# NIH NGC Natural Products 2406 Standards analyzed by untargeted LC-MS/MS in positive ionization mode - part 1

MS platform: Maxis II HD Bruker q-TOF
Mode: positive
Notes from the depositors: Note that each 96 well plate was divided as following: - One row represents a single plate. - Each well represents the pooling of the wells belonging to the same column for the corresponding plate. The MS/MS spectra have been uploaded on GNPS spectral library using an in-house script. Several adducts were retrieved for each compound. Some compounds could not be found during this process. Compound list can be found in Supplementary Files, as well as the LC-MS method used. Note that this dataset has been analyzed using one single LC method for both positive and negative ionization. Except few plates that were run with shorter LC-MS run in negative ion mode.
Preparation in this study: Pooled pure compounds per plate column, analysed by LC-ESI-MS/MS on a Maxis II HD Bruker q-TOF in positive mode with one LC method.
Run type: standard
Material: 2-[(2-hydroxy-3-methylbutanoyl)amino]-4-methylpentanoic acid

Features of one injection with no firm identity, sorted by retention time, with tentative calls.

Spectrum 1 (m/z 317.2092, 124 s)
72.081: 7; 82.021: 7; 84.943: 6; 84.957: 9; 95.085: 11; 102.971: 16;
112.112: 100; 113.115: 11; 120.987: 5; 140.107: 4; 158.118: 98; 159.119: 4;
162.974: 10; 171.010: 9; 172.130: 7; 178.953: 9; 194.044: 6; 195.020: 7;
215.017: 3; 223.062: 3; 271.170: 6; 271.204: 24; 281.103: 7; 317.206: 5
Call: C15H29N2O5+; most likely C15H28N2O5 as [M+H]+. No structure assigned. Class: Carboxylic acids and derivatives. This scan alone may not settle the call.
Ranked candidates for C15H28N2O5 [M+H]+: CC(C)CC(NC(=O)C(C)NC(CC(C)C)C(=O)O)C(=O)O (in silico) (0.08); CCC(C)C(NC(=O)C(C)NC(CC(C)C)C(=O)O)C(=O)O (in silico) (0.03); other (0.89)
Peak assignments: 72.081 C4H10N+; 95.085 C7H11+; 112.112 C7H14N+; 158.118 C8H16NO2+; 271.204 C14H27N2O3+; 317.206 precursor

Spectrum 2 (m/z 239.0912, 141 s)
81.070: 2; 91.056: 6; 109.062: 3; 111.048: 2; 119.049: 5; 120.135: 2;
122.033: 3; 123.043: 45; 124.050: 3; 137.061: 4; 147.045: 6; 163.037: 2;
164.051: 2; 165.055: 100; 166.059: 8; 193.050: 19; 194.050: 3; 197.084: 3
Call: C12H15O5+; most likely C12H14O5 as [M+H]+. No structure assigned.
Peak assignments: 91.056 C7H7+; 119.049 C8H7O+; 123.043 C7H7O2+; 137.061 C8H9O2+; 147.045 C9H7O2+; 165.055 C9H9O3+; 193.050 C10H9O4+

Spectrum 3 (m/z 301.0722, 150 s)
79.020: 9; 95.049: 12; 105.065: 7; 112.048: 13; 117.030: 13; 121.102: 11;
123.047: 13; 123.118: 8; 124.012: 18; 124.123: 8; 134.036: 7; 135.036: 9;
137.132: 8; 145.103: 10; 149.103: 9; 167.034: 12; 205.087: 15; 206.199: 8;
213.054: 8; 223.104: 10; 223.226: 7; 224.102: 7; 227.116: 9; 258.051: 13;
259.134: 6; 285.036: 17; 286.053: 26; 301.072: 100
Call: Best ion formula, uncertain: C16H13O6+.

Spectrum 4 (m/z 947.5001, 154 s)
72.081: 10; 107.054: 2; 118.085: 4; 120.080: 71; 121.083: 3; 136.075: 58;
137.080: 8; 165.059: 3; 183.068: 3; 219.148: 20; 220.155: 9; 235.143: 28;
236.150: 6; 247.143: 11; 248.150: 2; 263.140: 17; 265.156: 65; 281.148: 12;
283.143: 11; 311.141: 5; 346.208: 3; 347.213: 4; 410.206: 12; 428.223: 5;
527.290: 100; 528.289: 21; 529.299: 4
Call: Best ion formula, uncertain: C52H67N8O9+.
Peak assignments: 72.081 C4H10N+; 120.080 C8H10N+; 136.075 C8H10NO+; 219.148 C13H19N2O+; 263.140 C14H19N2O3+

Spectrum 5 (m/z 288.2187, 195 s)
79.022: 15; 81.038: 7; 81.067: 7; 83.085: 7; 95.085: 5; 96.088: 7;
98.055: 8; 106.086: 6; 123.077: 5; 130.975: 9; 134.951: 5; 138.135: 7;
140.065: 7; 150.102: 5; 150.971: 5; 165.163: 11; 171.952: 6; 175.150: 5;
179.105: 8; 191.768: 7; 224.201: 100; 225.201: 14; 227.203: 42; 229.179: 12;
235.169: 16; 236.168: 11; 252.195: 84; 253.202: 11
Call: Best ion formula, uncertain: C15H30NO4+.
Peak assignments: 83.085 C6H11+; 95.085 C7H11+; 106.086 C4H12NO2+; 165.163 C12H21+; 224.201 C14H26NO+; 227.203 C14H27O2+; 229.179 C13H25O3+; 235.169 C15H23O2+; 252.195 C15H26NO2+

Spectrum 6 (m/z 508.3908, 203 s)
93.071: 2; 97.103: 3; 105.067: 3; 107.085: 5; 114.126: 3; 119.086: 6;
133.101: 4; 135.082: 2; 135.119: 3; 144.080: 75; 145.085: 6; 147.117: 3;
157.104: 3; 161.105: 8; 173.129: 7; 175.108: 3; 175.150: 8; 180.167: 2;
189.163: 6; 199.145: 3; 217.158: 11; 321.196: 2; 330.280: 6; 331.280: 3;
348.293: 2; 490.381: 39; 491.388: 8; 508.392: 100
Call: [M+H]+ of C32H49N3O2, probably CC1(O)CCC2(CCC(=O)NCCc3c[nH]c4ccccc34)C(NCC3CCCCC3)CC(C)(C)C2C1.
Ranked candidates for C32H49N3O2 [M+H]+: CC1(O)CCC2(CCC(=O)NCCc3c[nH]c4ccccc34)C(NCC3CCCCC3)CC(C)(C)C2C1 (0.72); other (0.28)
Peak assignments: 107.085 C8H11+; 114.126 C7H16N+ (piece *NCC1CCCCC1); 119.086 C9H11+; 133.101 C10H13+; 144.080 C10H10N+ (piece *CCc1c[nH]c2ccccc12); 147.117 C11H15+; 161.105 C10H13N2+ (piece *NCCc1c[nH]c2ccccc12); 173.129 C8H17N2O2+; 175.150 C13H19+; 189.163 C14H21+; 199.145 C10H19N2O2+; 217.158 C15H21O+; 330.280 C22H36NO+; 490.381 C32H48N3O+; 508.392 precursor

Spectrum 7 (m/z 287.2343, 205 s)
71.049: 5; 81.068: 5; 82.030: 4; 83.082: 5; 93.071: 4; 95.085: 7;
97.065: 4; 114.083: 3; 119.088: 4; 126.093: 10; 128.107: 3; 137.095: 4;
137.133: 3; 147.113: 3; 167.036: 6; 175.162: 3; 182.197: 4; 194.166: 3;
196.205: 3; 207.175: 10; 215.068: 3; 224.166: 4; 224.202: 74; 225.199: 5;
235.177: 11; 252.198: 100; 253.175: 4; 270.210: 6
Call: Best ion formula, uncertain: C20H31O+. This scan alone may not settle the call.

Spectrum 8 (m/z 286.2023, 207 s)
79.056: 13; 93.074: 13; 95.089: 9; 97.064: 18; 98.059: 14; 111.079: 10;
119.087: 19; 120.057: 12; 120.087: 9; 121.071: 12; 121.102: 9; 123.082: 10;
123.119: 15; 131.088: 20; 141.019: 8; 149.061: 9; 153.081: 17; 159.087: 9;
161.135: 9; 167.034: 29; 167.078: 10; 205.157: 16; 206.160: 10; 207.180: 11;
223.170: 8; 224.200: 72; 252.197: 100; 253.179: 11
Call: The ion is C15H28NO4+.
